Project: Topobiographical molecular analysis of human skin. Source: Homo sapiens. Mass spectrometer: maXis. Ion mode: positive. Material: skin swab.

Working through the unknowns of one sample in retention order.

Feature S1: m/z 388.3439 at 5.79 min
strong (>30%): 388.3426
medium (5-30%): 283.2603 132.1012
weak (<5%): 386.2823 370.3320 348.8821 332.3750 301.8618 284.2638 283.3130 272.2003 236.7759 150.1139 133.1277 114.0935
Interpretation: [M+H]+ of C22H45NO4; a weak lead is 2-[bis(2-hydroxyethyl)amino]ethyl hexadecanoate, CCCCCCCCCCCCCCCC(=O)OCCN(CCO)CCO or something close to it. Likely class: Fatty Acyls. Confidence 0.68.
Candidates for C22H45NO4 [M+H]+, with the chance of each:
2-[bis(2-hydroxyethyl)amino]ethyl hexadecanoate, CCCCCCCCCCCCCCCC(=O)OCCN(CCO)CCO 0.68
none of these 0.32
Annotated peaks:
m/z 132.1012 C6H14NO2+
m/z 283.2603 C18H35O2+
m/z 370.3320 C22H44NO3+ loss of H2O
m/z 388.3426 C22H46NO4+ precursor

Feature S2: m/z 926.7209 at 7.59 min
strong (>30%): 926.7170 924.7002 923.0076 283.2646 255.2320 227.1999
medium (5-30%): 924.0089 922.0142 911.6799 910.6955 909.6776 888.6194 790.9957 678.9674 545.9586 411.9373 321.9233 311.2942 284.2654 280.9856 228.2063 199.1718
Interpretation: Ion formula probably C58H97NNaO6+. This ion alone may not settle the call.

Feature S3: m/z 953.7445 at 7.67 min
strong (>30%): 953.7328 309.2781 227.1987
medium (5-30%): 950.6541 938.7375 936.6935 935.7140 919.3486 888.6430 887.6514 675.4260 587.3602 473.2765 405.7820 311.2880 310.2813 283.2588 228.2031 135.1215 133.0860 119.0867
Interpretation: [2M+H]+ of C26H52O7; a weak lead is CCCCCCCCCCCCCCCC(=O)OCCOCCOCCOCCOCCO or something close to it. Likely class: Fatty Acyls. This ion alone may not settle the call. Confidence 0.60.
Annotated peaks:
m/z 119.0867 C9H11+
m/z 227.1987 C14H27O2+
m/z 283.2588 C18H35O2+
m/z 309.2781 C20H37O2+
m/z 587.3602 C27H55O13+
